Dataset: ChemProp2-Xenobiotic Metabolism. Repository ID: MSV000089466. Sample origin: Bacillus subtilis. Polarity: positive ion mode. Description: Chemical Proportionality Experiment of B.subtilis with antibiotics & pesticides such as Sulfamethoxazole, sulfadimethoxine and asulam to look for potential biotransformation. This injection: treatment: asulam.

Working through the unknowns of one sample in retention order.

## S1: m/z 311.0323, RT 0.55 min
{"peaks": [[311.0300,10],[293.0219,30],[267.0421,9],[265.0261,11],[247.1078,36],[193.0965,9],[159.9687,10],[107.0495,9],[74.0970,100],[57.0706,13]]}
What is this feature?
Neutral losses: H2O to 293.0219, CH2O2 to 265.0261. Fragments with one fitting formula: 107.0495 C7H7O+.

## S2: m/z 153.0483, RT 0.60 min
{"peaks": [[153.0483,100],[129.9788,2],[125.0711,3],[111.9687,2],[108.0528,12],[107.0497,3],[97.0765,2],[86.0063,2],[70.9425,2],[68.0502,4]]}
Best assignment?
Not annotated.

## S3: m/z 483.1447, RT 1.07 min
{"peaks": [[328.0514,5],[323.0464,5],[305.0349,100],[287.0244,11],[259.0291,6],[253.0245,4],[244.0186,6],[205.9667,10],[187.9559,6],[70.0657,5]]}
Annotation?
Fragments with one fitting formula: 70.0657 C4H8N+.
